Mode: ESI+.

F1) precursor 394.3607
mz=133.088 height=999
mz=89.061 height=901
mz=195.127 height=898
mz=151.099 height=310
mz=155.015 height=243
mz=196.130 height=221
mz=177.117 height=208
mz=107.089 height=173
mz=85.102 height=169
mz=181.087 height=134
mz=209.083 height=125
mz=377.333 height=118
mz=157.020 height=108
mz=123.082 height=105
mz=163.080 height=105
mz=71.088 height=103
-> Losses from the precursor: NH3 to 377.333. By mass alone: 85.102 C6H13+. No formula scored well. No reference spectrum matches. Observed at 7.6 min.

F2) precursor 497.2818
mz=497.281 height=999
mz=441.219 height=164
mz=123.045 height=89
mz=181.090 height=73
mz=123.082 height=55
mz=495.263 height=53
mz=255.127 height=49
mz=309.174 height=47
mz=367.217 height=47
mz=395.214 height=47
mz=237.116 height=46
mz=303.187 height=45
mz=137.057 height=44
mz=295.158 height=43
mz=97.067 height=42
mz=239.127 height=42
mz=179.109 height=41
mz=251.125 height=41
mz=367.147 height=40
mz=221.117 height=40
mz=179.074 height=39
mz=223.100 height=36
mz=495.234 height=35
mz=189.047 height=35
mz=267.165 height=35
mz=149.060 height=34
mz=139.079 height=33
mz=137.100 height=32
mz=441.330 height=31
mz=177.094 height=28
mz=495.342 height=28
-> Losses from the precursor: C4H8 to 441.219. No formula scored well. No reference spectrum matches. Observed at 7.6 min.

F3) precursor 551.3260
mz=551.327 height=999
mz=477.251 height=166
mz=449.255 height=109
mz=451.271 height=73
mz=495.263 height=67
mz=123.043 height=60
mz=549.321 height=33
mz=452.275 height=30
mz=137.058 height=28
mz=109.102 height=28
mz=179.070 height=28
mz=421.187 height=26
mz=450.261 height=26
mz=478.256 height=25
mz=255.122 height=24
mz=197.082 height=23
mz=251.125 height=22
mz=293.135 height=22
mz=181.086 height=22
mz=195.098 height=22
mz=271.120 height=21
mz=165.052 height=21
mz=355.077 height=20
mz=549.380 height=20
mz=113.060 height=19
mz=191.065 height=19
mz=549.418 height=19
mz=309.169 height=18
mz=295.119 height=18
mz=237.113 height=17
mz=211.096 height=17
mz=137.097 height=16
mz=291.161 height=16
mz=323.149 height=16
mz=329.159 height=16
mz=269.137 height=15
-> Losses from the precursor: C4H8 to 495.263. By mass alone: 109.102 C8H13+. No formula scored well. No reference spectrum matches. Observed at 8.3 min.

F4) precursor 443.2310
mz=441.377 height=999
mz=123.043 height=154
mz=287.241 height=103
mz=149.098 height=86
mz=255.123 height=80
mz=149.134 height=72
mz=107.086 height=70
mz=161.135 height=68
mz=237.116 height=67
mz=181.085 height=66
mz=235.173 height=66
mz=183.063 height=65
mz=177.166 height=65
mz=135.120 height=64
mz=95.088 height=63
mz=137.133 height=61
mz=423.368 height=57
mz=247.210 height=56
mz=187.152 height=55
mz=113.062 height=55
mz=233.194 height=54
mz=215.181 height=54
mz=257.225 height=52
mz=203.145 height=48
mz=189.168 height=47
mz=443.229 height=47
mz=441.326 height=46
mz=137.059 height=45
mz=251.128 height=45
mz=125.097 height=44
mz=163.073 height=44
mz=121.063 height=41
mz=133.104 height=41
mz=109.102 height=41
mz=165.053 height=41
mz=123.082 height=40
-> By mass alone: 137.133 C10H17+, 107.086 C8H11+. No formula scored well. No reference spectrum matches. Observed at 8.8 min.

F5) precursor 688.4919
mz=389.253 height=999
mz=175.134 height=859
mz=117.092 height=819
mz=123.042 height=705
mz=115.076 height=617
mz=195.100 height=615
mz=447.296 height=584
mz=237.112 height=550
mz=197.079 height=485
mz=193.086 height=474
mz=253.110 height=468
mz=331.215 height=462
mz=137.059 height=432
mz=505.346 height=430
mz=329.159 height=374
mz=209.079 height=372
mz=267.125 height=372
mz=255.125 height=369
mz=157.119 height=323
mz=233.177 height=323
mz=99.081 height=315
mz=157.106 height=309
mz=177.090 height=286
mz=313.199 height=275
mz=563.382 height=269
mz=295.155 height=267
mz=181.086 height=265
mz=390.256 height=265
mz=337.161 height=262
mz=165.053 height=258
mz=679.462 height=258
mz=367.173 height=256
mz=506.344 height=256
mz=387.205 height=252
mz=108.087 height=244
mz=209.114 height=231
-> By mass alone: 115.076 C6H11O2+, 99.081 C6H11O+. No formula scored well. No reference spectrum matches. Observed at 8.9 min.

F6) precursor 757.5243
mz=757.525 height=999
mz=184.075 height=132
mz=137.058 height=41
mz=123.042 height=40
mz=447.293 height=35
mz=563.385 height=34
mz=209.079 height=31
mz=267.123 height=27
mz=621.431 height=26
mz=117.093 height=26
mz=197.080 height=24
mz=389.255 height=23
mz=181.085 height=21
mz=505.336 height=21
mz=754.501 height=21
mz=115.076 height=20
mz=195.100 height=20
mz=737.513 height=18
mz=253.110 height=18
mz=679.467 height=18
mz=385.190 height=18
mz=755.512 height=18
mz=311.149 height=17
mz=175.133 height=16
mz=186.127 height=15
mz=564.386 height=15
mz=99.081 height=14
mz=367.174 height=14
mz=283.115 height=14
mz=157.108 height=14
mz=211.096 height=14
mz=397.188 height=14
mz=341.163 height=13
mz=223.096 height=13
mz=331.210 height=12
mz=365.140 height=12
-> By mass alone: 115.076 C6H11O2+, 99.081 C6H11O+. No formula scored well. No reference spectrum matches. Observed at 9.3 min.

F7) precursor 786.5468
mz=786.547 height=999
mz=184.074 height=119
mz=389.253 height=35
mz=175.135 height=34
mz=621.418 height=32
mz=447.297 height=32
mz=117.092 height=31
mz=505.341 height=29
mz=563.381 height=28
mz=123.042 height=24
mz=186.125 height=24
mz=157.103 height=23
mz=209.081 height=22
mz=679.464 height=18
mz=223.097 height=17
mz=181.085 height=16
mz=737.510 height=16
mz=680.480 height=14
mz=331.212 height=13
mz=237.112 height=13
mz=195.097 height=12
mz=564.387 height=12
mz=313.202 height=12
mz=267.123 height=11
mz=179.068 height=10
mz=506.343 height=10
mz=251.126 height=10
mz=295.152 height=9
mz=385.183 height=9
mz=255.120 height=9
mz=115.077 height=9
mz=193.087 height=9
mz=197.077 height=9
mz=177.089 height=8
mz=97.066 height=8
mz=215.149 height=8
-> By mass alone: 117.092 C6H13O2+, 97.066 C6H9O+. No formula scored well. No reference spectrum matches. Observed at 9.4 min.

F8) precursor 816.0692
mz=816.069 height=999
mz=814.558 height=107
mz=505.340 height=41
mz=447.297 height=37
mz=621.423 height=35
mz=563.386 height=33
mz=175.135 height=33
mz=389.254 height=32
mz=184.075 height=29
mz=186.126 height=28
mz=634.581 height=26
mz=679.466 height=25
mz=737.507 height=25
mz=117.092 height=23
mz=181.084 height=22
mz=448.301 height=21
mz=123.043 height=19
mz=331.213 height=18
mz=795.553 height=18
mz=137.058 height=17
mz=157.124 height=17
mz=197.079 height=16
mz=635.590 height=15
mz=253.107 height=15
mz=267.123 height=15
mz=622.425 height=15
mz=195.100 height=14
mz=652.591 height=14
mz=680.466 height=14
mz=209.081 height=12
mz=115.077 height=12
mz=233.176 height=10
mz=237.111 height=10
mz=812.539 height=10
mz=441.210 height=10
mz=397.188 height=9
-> By mass alone: 117.092 C6H13O2+. No formula scored well. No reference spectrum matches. Observed at 9.6 min.

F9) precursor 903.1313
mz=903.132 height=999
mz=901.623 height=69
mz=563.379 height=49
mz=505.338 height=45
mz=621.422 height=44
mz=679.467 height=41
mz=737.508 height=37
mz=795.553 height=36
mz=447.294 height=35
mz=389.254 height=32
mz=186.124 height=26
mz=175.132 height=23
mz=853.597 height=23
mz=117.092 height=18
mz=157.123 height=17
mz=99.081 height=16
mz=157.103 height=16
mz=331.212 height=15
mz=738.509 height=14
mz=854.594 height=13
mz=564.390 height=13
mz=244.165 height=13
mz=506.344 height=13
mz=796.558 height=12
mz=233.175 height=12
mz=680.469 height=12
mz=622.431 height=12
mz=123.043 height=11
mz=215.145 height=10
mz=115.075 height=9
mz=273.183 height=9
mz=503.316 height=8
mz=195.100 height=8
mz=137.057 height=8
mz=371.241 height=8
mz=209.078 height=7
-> By mass alone: 157.123 C9H17O2+, 99.081 C6H11O+. No formula scored well. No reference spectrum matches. Observed at 10.2 min.

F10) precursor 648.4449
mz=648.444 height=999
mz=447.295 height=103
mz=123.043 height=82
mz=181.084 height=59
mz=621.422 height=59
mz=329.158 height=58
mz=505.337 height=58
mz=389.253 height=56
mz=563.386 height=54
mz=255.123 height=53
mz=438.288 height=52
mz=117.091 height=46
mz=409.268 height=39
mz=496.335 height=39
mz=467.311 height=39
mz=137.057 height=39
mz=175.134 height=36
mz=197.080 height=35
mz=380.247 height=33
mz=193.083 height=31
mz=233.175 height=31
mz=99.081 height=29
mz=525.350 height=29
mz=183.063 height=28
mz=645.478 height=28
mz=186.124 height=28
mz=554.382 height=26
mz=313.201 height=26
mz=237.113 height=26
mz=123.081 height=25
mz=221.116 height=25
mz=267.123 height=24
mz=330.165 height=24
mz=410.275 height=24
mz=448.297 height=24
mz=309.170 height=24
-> By mass alone: 117.091 C6H13O2+, 99.081 C6H11O+. No formula scored well. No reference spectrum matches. Observed at 10.7 min.

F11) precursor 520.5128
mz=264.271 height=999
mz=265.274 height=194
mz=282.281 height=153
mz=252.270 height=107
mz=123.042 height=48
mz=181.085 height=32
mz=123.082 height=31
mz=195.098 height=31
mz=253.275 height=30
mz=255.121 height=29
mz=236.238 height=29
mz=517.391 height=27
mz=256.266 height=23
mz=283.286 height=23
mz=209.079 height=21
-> Best ion formula, uncertain: C34H66NO2+. This ion alone may not settle the call. Observed at 10.7 min.

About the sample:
Species: Homo sapiens
Acquired on: maXis
Run details: clinical group: preterm infant; material: infant stool; method: C18 RP-UHPLC, positive mode, Bruker maXis
Dataset: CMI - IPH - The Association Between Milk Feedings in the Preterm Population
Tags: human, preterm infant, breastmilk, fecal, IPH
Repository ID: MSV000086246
